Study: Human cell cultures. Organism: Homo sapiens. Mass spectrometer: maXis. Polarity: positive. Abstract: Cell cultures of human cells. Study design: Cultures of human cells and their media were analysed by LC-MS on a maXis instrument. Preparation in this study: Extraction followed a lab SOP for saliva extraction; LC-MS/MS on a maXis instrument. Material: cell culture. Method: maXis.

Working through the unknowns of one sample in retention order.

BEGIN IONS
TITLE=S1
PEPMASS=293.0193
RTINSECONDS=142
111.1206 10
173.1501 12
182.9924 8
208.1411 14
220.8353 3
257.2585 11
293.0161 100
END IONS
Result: Ion formula C9H10N4NaO2S2+; adduct and structure open. Another ion of the same compound would help confirm this.

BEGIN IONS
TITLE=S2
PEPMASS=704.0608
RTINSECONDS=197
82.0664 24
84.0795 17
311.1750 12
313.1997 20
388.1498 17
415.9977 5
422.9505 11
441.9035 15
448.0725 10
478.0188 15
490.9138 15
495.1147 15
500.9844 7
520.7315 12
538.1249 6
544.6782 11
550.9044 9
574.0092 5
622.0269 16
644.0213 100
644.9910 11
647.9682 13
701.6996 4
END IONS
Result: Fragments with one fitting formula: 84.0795 C5H10N+, 82.0664 C5H8N+. Formula: undetermined. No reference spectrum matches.

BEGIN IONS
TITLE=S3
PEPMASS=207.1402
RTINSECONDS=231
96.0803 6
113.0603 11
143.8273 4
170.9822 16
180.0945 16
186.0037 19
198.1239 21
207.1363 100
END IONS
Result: Ion formula probably C13H19O2+. Another ion of the same compound would help confirm this.

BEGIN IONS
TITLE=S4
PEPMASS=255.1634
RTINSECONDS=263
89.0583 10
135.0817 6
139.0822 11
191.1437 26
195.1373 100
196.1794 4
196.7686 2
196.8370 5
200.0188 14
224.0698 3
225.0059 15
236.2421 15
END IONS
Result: Tentative formulas, best first: C14H23O4+, score 0.20. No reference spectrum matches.

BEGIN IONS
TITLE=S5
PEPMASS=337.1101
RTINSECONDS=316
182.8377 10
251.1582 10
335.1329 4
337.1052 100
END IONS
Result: Ion formula C18H18NaO5+; adduct and structure open. Another ion of the same compound would help confirm this.

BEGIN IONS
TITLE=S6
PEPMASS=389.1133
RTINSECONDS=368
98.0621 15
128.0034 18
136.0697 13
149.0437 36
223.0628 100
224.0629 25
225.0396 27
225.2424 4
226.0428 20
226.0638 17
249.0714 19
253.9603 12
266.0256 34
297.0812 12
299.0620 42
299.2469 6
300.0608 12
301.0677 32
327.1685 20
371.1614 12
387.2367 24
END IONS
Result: Fragments with one fitting formula: 98.0621 C5H8NO+. Formula: undetermined. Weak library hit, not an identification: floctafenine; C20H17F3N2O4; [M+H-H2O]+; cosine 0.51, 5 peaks.

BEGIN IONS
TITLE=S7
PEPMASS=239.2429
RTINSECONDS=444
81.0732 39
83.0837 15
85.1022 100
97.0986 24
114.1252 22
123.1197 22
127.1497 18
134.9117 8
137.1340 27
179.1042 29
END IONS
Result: Formula: undetermined. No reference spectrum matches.

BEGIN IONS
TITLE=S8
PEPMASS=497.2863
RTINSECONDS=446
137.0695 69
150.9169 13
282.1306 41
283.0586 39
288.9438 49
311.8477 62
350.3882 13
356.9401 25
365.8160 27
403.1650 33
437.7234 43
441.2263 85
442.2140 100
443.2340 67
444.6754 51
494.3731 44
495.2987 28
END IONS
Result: Ion formula probably C28H43NaO4P+. Another ion of the same compound would help confirm this.

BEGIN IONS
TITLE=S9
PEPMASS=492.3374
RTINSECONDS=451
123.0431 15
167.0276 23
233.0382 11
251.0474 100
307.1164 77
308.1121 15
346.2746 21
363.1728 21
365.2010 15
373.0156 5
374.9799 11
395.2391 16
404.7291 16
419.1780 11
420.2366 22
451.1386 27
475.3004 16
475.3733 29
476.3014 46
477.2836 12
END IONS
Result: Losses from the precursor: C6H10O4 to 346.2746. Tentative formulas, best first: C28H46NO6+, score 0.28. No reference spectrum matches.

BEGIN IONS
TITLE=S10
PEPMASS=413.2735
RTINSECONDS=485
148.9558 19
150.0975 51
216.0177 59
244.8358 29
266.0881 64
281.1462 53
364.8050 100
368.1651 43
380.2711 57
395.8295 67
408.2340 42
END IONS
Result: Ion formula probably C24H38NaO4+. Another ion of the same compound would help confirm this.

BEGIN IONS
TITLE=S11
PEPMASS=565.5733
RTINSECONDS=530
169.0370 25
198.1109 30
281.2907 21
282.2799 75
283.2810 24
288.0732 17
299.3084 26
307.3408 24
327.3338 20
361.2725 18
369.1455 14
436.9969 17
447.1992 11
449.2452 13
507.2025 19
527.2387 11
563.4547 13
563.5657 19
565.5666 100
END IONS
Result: Ion formula probably C36H73N2O2+. This scan alone may not settle the call.

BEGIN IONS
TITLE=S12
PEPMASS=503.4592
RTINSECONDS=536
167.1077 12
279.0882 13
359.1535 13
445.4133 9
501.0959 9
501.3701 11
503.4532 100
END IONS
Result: Ion formula C30H60N2NaO2+; adduct and structure open. Another ion of the same compound would help confirm this.

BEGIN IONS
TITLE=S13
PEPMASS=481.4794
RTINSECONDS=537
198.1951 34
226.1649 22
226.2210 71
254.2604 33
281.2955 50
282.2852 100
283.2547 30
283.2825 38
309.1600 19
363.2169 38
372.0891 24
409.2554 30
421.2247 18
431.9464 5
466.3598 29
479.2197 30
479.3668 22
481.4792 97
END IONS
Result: Ion formula probably C30H61N2O2+. This scan alone may not settle the call. Some main peaks are unassigned, so the spectrum may be mixed.

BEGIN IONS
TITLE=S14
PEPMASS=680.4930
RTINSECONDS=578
251.0443 4
253.1102 4
300.7987 5
312.2232 5
327.0801 14
328.0895 6
371.1525 4
383.1445 27 C22H24O4P+
389.0762 4
416.9692 6
439.2054 16 C26H32O4P+
440.2044 14 C25H31NO4P+
441.4432 4 C32H57+
495.2668 40 C30H40O4P+
496.2564 12
551.3381 32
552.3239 18 C33H47NO4P+
564.5507 4
607.2364 4
607.3812 34
608.3810 11
608.4150 8
609.2559 5
609.3992 8
623.0083 4
663.4530 100 C42H64O4P+ loss of NH3
664.4579 49
665.4548 10
END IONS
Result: Ion formula probably C42H67NO4P+. This scan alone may not settle the call.

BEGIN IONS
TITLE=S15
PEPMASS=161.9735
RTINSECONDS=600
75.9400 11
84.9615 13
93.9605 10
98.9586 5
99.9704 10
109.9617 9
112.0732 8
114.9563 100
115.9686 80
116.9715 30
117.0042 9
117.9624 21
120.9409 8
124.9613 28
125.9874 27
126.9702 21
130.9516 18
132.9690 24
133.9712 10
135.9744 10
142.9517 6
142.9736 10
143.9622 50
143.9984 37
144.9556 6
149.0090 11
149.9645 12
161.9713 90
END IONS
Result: Reads as inorganic or metal-containing ion. This scan alone may not settle the call.

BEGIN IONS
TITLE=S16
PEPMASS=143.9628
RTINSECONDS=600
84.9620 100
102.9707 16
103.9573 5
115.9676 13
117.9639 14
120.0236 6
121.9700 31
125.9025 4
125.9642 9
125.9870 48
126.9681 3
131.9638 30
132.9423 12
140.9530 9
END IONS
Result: Reads as inorganic or metal-containing ion.
